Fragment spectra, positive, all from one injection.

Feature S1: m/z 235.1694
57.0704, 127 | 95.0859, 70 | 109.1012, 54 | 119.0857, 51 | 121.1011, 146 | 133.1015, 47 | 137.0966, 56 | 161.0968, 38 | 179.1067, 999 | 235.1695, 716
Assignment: Likely 3,5-Ditert-butyl-4-hydroxybenzaldehyde, CC(C)(C)c1cc(C=O)cc(C(C)(C)C)c1O (C15H22O2, [M+H]+). (p = 0.81). Elutes at 570 s.
Peak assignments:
57.0704 = C4H9+ from *C(C)(C)C
95.0859 = C7H11+ (C8H12O2 lost)
109.1012 = C8H13+ (C7H10O2 lost)
119.0857 = C9H11+ (C6H12O2 lost)
121.1011 = C9H13+ (C6H10O2 lost)
133.1015 = C10H13+ (C5H10O2 lost)
137.0966 = C9H13O+ (C6H10O lost)
179.1067 = C11H15O2+ from *c1cc(C=O)cc(C(C)(C)C)c1O
235.1695 = C15H23O2+ (precursor)
Chance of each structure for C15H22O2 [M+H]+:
0.81 3,5-Ditert-butyl-4-hydroxybenzaldehyde, CC(C)(C)c1cc(C=O)cc(C(C)(C)C)c1O
0.06 3,5-Di-tert-butylsalicylaldehyde, CC(C)(C)c1cc(C=O)c(O)c(C(C)(C)C)c1
0.13 none of these

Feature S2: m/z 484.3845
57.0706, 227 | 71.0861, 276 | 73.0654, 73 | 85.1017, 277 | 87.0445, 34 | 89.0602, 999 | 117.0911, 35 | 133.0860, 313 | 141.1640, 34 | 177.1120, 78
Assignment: Tentatively CCCCCCCCCCOCCOCCOCCOCCOCCOCCOCCO or a related isomer (C24H50O8, [M+NH4]+). (p = 0.67). Elutes at 594 s.
Peak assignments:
57.0706 = C4H9+
71.0861 = C5H11+
73.0654 = C4H9O+
85.1017 = C6H13+
89.0602 = C4H9O2+
133.0860 = C6H13O3+
177.1120 = C8H17O4+
Chance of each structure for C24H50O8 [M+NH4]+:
0.67 CCCCCCCCCCOCCOCCOCCOCCOCCOCCOCCO
0.33 none of these

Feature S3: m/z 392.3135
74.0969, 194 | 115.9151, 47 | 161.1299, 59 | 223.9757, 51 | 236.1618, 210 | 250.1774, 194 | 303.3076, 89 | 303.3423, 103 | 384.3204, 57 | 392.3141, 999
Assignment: Ion formula C22H43NNaO3+; adduct and structure open. This ion alone may not settle the call. Elutes at 609 s.

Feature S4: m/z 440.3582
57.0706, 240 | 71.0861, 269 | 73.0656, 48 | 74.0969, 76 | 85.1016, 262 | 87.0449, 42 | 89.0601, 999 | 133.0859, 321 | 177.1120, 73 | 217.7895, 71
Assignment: Tentatively CCCCCCCCCCOCCOCCOCCOCCOCCOCCO or a related isomer (C22H46O7, [M+NH4]+). Likely class: Organooxygen compounds. (p = 0.63). Elutes at 595 s.
Peak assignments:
57.0706 = C4H9+
71.0861 = C5H11+
73.0656 = C4H9O+
85.1016 = C6H13+
87.0449 = C4H7O2+
89.0601 = C4H9O2+
133.0859 = C6H13O3+
177.1120 = C8H17O4+
Chance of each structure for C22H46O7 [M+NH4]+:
0.63 CCCCCCCCCCOCCOCCOCCOCCOCCOCCO
0.06 CC(C)CCCCCCCOCCOCCOCCOCCOCCOCCO
0.31 none of these

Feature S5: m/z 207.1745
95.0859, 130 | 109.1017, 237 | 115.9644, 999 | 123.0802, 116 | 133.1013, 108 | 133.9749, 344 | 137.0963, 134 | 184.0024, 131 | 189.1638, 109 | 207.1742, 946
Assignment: C14H23O+; most likely C14H22O as [M+H]+. No structure assigned. Elutes at 607 s.

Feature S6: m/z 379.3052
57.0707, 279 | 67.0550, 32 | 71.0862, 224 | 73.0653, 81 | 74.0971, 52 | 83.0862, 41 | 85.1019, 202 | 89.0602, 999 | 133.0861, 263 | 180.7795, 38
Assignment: Tentatively 2-[2-[2-[2-(2-decoxyethoxy)ethoxy]ethoxy]ethoxy]ethanol, CCCCCCCCCCOCCOCCOCCOCCOCCO or a related isomer (C20H42O6, [M+H]+). (p = 0.62). Elutes at 596 s.
Peak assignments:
57.0707 = C4H9+
71.0862 = C5H11+
73.0653 = C4H9O+
83.0862 = C6H11+
85.1019 = C6H13+
89.0602 = C4H9O2+
133.0861 = C6H13O3+
Chance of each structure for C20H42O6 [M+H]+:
0.62 2-[2-[2-[2-(2-decoxyethoxy)ethoxy]ethoxy]ethoxy]ethanol, CCCCCCCCCCOCCOCCOCCOCCOCCO
0.03 CCCCCCC(C)CCOCCOCCOCCOCCOCCO
0.35 none of these

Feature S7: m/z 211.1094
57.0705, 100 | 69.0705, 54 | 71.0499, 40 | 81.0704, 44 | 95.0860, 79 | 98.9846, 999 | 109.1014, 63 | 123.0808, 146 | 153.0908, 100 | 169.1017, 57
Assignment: Tentative composition C8H20O4P+. (p = 0.73). Elutes at 589 s.
Peak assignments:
57.0705 = C4H9+ (C4H11O4P lost)
69.0705 = C5H9+ (C3H11O4P lost)
81.0704 = C6H9+ (C2H11O4P lost)
95.0860 = C7H11+ (CH9O4P lost)
98.9846 = H4O4P+ (C8H16 lost)
109.1014 = C8H13+ (H7O4P lost)
123.0808 = C8H11O+ (H9O3P lost)

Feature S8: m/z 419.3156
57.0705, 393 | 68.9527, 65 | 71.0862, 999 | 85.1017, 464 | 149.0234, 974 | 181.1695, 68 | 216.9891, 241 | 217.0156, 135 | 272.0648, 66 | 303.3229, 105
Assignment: C26H43O4+; most likely C26H42O4 as [M+H]+. No structure assigned. Likely class: Benzene and substituted derivatives. (p = 0.95). Elutes at 578 s.
Peak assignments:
57.0705 = C4H9+
71.0862 = C5H11+
85.1017 = C6H13+
149.0234 = C8H5O3+
Chance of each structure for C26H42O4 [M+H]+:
0.30 Diisononyl phthalate, CC(C)CCCCCCOC(=O)c1ccccc1C(=O)OCCCCCCC(C)C
0.05 Bis(3,5,5-trimethylhexyl) phthalate, CC(CCOC(=O)c1ccccc1C(=O)OCCC(C)CC(C)(C)C)CC(C)(C)C
0.03 bis(2,4-dimethylheptyl) benzene-1,2-dicarboxylate, CCCC(C)CC(C)COC(=O)c1ccccc1C(=O)OCC(C)CC(C)CCC
0.62 none of these

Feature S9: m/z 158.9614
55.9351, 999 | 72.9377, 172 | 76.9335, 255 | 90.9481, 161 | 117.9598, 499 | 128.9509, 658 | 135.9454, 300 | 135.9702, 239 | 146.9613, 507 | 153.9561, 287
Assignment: Reads as inorganic or metal-containing ion. (p = 0.80). Elutes at 577 s.

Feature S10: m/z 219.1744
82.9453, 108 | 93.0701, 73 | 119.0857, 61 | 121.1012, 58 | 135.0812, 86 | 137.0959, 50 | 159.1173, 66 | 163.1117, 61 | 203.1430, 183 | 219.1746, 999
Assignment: C15H23O+; most likely C15H22O as [M+H]+. No structure assigned. (p = 0.80). Elutes at 595 s.
Peak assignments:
93.0701 = C7H9+ (C8H14O lost)
119.0857 = C9H11+ (C6H12O lost)
121.1012 = C9H13+ (C6H10O lost)
135.0812 = C9H11O+ (C6H12 lost)
137.0959 = C9H13O+ (C6H10 lost)
159.1173 = C12H15+ (C3H8O lost)
163.1117 = C11H15O+ (C4H8 lost)
203.1430 = C14H19O+ (CH4 lost)
219.1746 = C15H23O+ (precursor)
Chance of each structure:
0.06 2,2,7,7-tetramethyltricyclo[6.2.1.01,6]undec-5-en-4-one, CC1(C)C2=CC(=O)CC(C)(C)C23CCC1C3 as [M+H]+
0.06 3,5-Di-tert-butyl-4-hydroxybenzyl alcohol, CC(C)(C)c1cc(CO)cc(C(C)(C)C)c1O as [M+H-H2O]+
0.05 Nootkatone, C=C(C)C1CCC2=CC(=O)CC(C)C2(C)C1 as [M+H]+
0.03 Eutyperemophilane P, CC(C)=C1CC2(C)C(C)CCC(O)C2CC1=O as [M+H-H2O]+
0.80 none of these

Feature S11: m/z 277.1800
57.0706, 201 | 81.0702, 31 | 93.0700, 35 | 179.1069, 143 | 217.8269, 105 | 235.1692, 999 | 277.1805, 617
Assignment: Tentatively (2,6-ditert-butyl-4-formylphenyl) acetate, CC(=O)Oc1c(C(C)(C)C)cc(C=O)cc1C(C)(C)C or a related isomer (C17H24O3, [M+H]+). (p = 0.50). Elutes at 606 s.
Peak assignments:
57.0706 = C4H9+
179.1069 = C11H15O2+ (C6H10O lost)
235.1692 = C15H23O2+ (C2H2O lost)
277.1805 = C17H25O3+ (precursor)
Chance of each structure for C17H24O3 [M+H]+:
0.36 (2,6-ditert-butyl-4-formylphenyl) acetate, CC(=O)Oc1c(C(C)(C)C)cc(C=O)cc1C(C)(C)C
0.05 (2,4-ditert-butyl-6-formylphenyl) acetate, CC(=O)Oc1c(C=O)cc(C(C)(C)C)cc1C(C)(C)C
0.03 (3,6-ditert-butyl-2-formylphenyl) acetate, CC(=O)Oc1c(C(C)(C)C)ccc(C(C)(C)C)c1C=O
0.03 CC(=O)OC=C1C=C(C(C)(C)C)C(=O)C(C(C)(C)C)=C1
0.53 none of these

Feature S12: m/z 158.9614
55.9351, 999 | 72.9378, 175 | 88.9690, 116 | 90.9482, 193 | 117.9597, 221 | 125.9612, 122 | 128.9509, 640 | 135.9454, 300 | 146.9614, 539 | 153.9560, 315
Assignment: Reads as inorganic or metal-containing ion. (p = 0.80). Elutes at 554 s.

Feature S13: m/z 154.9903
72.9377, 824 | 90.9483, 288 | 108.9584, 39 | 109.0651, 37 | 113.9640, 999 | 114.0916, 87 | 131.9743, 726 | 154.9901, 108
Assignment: Reads as inorganic or metal-containing ion. (p = 0.80). Elutes at 578 s.

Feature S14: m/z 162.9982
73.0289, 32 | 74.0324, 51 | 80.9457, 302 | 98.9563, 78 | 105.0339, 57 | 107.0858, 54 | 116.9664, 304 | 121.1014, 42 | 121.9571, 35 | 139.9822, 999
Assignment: Reads as inorganic or metal-containing ion. (p = 0.80). Elutes at 567 s.

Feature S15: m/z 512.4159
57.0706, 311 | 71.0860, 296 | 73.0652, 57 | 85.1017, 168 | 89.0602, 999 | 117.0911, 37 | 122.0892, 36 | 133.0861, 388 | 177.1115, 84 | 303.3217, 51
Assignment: Tentatively Dodecylheptaglycol, CCCCCCCCCCCCOCCOCCOCCOCCOCCOCCOCCO or a related isomer (C26H54O8, [M+NH4]+). (p = 0.52). Elutes at 575 s.
Peak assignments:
57.0706 = C4H9+
71.0860 = C5H11+
73.0652 = C4H9O+
85.1017 = C6H13+
89.0602 = C4H9O2+
133.0861 = C6H13O3+
Chance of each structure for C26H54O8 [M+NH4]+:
0.52 Dodecylheptaglycol, CCCCCCCCCCCCOCCOCCOCCOCCOCCOCCOCCO
0.48 none of these

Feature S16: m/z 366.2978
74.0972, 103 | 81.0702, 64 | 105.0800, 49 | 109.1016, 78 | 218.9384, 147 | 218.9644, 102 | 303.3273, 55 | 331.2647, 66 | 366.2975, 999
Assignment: Tentative composition C20H41NNaO3+. This scan alone may not settle the call. Elutes at 575 s.

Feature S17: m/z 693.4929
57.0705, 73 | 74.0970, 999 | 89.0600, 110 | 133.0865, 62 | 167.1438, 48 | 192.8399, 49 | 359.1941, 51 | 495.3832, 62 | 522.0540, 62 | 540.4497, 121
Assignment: No confident formula. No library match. Elutes at 582 s.

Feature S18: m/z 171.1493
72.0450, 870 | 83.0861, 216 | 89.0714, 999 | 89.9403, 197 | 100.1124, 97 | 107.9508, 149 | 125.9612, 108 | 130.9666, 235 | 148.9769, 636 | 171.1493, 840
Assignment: [M+H]+ of C9H18N2O; best candidate, uncertain: 3-Cyclohexyl-1,1-dimethylurea, CN(C)C(=O)NC1CCCCC1. (p = 0.59). Elutes at 539 s.
Peak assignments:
72.0450 = C3H6NO+ (C6H13N lost)
83.0861 = C6H11+ (C3H8N2O lost)
89.0714 = C3H9N2O+ (C6H10 lost)
100.1124 = C6H14N+ (C3H5NO lost)
171.1493 = C9H19N2O+ (precursor)
Chance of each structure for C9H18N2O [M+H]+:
0.59 3-Cyclohexyl-1,1-dimethylurea, CN(C)C(=O)NC1CCCCC1
0.41 none of these

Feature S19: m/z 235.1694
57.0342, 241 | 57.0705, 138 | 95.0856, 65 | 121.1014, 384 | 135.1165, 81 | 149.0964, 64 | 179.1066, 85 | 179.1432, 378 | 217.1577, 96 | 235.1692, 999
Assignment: C15H23O2+; most likely C15H22O2 as [M+H]+. No structure assigned. (p = 0.89). Elutes at 531 s.
Peak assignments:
57.0342 = C3H5O+ (C12H18O lost)
57.0705 = C4H9+ (C11H14O2 lost)
95.0856 = C7H11+ (C8H12O2 lost)
121.1014 = C9H13+ (C6H10O2 lost)
135.1165 = C10H15+ (C5H8O2 lost)
149.0964 = C10H13O+ (C5H10O lost)
179.1066 = C11H15O2+ (C4H8 lost)
179.1432 = C12H19O+ (C3H4O lost)
235.1692 = C15H23O2+ (precursor)

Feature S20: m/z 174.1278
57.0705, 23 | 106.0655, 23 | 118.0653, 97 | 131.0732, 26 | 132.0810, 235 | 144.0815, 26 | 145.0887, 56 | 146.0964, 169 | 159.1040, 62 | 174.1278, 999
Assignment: Likely 2,2,4-Trimethyl-1,2-dihydroquinoline, CC1=CC(C)(C)Nc2ccccc21 or a close isomer (C12H15N, [M+H]+). Likely class: Quinolines and derivatives. (p = 0.72). Elutes at 598 s.
Peak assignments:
57.0705 = C4H9+ (C8H7N lost)
106.0655 = C7H8N+ (C5H8 lost)
118.0653 = C8H8N+ (C4H8 lost)
131.0732 = C9H9N+•
132.0810 = C9H10N+ (C3H6 lost)
144.0815 = C10H10N+ (C2H6 lost)
145.0887 = C10H11N+•
146.0964 = C10H12N+ (C2H4 lost)
159.1040 = C11H13N+•
174.1278 = C12H16N+ (precursor)
Chance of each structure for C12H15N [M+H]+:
0.43 2,2,4-Trimethyl-1,2-dihydroquinoline, CC1=CC(C)(C)Nc2ccccc21
0.57 none of these

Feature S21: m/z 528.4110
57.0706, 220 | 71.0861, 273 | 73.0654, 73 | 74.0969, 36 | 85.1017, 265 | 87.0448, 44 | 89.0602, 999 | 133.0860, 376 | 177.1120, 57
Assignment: Likely CCCCCCCCCCOCCOCCOCCOCCOCCOCCOCCOCCO or a close isomer (C26H54O9, [M+NH4]+). Likely class: Organooxygen compounds. (p = 0.71). Elutes at 593 s.
Peak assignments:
57.0706 = C4H9+
71.0861 = C5H11+
73.0654 = C4H9O+
85.1017 = C6H13+
87.0448 = C4H7O2+
89.0602 = C4H9O2+
133.0860 = C6H13O3+
177.1120 = C8H17O4+
Chance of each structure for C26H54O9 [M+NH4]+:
0.71 CCCCCCCCCCOCCOCCOCCOCCOCCOCCOCCOCCO
0.29 none of these

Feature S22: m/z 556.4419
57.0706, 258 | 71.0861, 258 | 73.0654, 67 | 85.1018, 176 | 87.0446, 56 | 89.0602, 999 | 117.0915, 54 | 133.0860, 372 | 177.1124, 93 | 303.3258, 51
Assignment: Likely Octaethylene glycol monododecyl ether, CCCCCCCCCCCCOCCOCCOCCOCCOCCOCCOCCOCCO or a close isomer (C28H58O9, [M+NH4]+). (p = 0.74). Elutes at 581 s.
Peak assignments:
57.0706 = C4H9+
71.0861 = C5H11+
73.0654 = C4H9O+
85.1018 = C6H13+
87.0446 = C4H7O2+
89.0602 = C4H9O2+
117.0915 = C6H13O2+
133.0860 = C6H13O3+
177.1124 = C8H17O4+
Chance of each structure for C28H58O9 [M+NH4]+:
0.74 Octaethylene glycol monododecyl ether, CCCCCCCCCCCCOCCOCCOCCOCCOCCOCCOCCOCCO
0.26 none of these

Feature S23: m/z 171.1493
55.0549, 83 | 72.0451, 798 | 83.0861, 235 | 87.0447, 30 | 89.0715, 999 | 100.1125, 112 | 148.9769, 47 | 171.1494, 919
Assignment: C9H19N2O+; most likely C9H18N2O as [M+H]+. No structure assigned. (p = 0.90). Elutes at 599 s.
Peak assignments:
55.0549 = C4H7+ (C5H12N2O lost)
72.0451 = C3H6NO+ (C6H13N lost)
83.0861 = C6H11+ (C3H8N2O lost)
89.0715 = C3H9N2O+ (C6H10 lost)
100.1125 = C6H14N+ (C3H5NO lost)
171.1494 = C9H19N2O+ (precursor)
Chance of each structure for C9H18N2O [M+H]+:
0.14 3-Cyclohexyl-1,1-dimethylurea, CN(C)C(=O)NC1CCCCC1
0.86 none of these

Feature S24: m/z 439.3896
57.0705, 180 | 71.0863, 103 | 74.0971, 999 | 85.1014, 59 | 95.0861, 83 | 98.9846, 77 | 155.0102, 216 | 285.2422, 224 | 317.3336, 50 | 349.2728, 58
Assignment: Tentative composition C26H51N2O3+. (p = 0.51). Elutes at 606 s.
Peak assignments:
57.0705 = C4H9+
71.0863 = C5H11+
74.0971 = C4H12N+
85.1014 = C6H13+
95.0861 = C7H11+

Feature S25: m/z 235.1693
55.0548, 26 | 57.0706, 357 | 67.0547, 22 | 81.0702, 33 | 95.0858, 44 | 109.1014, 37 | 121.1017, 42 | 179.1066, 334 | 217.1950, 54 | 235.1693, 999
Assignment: Likely 3,5-Ditert-butyl-4-hydroxybenzaldehyde, CC(C)(C)c1cc(C=O)cc(C(C)(C)C)c1O (C15H22O2, [M+H]+). (p = 0.84). Elutes at 610 s.
Peak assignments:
55.0548 = C4H7+ (C11H16O2 lost)
57.0706 = C4H9+ from *C(C)(C)C
67.0547 = C5H7+ (C10H16O2 lost)
81.0702 = C6H9+ (C9H14O2 lost)
95.0858 = C7H11+ (C8H12O2 lost)
109.1014 = C8H13+ (C7H10O2 lost)
121.1017 = C9H13+ (C6H10O2 lost)
179.1066 = C11H15O2+ from *c1cc(C=O)cc(C(C)(C)C)c1O
235.1693 = C15H23O2+ (precursor)
Chance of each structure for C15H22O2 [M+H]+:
0.84 3,5-Ditert-butyl-4-hydroxybenzaldehyde, CC(C)(C)c1cc(C=O)cc(C(C)(C)C)c1O
0.06 3,5-Di-tert-butylsalicylaldehyde, CC(C)(C)c1cc(C=O)c(O)c(C(C)(C)C)c1
0.10 none of these

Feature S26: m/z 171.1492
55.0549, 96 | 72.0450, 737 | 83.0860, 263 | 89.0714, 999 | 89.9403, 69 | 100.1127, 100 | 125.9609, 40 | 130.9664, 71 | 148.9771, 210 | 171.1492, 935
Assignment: C9H19N2O+; most likely C9H18N2O as [M+H]+. No structure assigned. (p = 0.89). Elutes at 576 s.
Peak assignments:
55.0549 = C4H7+ (C5H12N2O lost)
72.0450 = C3H6NO+ (C6H13N lost)
83.0860 = C6H11+ (C3H8N2O lost)
89.0714 = C3H9N2O+ (C6H10 lost)
100.1127 = C6H14N+ (C3H5NO lost)
171.1492 = C9H19N2O+ (precursor)
Chance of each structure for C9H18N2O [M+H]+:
0.14 3-Cyclohexyl-1,1-dimethylurea, CN(C)C(=O)NC1CCCCC1
0.86 none of these

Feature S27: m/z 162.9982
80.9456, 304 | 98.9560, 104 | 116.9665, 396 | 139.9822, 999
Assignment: Reads as inorganic or metal-containing ion. (p = 0.80). Elutes at 535 s.

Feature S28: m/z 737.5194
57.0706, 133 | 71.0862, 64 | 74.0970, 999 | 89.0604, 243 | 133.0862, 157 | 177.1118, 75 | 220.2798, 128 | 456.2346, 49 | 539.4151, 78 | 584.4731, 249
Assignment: No confident formula. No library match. Elutes at 581 s.

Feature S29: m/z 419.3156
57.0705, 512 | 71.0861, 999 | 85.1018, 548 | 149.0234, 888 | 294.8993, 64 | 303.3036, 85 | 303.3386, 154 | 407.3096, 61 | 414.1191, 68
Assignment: C26H43O4+; most likely C26H42O4 as [M+H]+. No structure assigned. (p = 0.97). Elutes at 555 s.
Peak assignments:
57.0705 = C4H9+
71.0861 = C5H11+
85.1018 = C6H13+
149.0234 = C8H5O3+
Chance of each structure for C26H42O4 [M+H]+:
0.30 Diisononyl phthalate, CC(C)CCCCCCOC(=O)c1ccccc1C(=O)OCCCCCCC(C)C
0.05 Bis(3,5,5-trimethylhexyl) phthalate, CC(CCOC(=O)c1ccccc1C(=O)OCCC(C)CC(C)(C)C)CC(C)(C)C
0.03 bis(2,4-dimethylheptyl) benzene-1,2-dicarboxylate, CCCC(C)CC(C)COC(=O)c1ccccc1C(=O)OCC(C)CC(C)CCC
0.62 none of these

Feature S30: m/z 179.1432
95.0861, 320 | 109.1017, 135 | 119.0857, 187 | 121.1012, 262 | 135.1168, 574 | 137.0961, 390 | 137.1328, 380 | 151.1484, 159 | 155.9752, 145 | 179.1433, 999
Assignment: C12H19O+; most likely C12H18O as [M+H]+. No structure assigned. (p = 0.71). Elutes at 555 s.
Peak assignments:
95.0861 = C7H11+ (C5H8O lost)
109.1017 = C8H13+ (C4H6O lost)
119.0857 = C9H11+ (C3H8O lost)
121.1012 = C9H13+ (C3H6O lost)
135.1168 = C10H15+ (C2H4O lost)
137.0961 = C9H13O+ (C3H6 lost)
137.1328 = C10H17+ (C2H2O lost)
151.1484 = C11H19+ (CO lost)
179.1433 = C12H19O+ (precursor)

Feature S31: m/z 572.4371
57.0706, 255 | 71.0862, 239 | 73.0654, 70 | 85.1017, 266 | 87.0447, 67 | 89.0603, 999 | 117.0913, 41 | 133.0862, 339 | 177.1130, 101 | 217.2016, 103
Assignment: Tentatively CCCCCCCCCCOCCOCCOCCOCCOCCOCCOCCOCCOCCO or a related isomer (C28H58O10, [M+NH4]+). (p = 0.53). Elutes at 593 s.
Peak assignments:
57.0706 = C4H9+
71.0862 = C5H11+
73.0654 = C4H9O+
85.1017 = C6H13+
87.0447 = C4H7O2+
89.0603 = C4H9O2+
117.0913 = C6H13O2+
133.0862 = C6H13O3+
177.1130 = C8H17O4+
Chance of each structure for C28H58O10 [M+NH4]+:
0.53 CCCCCCCCCCOCCOCCOCCOCCOCCOCCOCCOCCOCCO
0.04 CC(C)CCCCCCCOCCOCCOCCOCCOCCOCCOCCOCCOCCO
0.43 none of these

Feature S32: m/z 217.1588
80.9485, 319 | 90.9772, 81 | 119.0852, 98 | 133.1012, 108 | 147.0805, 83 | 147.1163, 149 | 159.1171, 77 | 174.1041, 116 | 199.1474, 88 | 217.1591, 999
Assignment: Ion formula C15H21O+; adduct and structure open. Elutes at 602 s.

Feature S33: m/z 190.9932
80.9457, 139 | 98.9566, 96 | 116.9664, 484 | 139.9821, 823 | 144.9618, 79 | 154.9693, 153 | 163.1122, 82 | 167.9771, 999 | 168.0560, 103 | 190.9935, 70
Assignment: Reads as inorganic or metal-containing ion. (p = 0.80). Elutes at 545 s.

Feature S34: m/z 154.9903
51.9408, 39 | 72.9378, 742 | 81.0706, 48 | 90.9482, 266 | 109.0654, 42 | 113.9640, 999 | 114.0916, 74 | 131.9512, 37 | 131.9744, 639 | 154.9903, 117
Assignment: Reads as inorganic or metal-containing ion. (p = 0.80). Elutes at 553 s.

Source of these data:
Mass spectrometer: Q Exactive HF
Sample metadata: run type: blank
Study: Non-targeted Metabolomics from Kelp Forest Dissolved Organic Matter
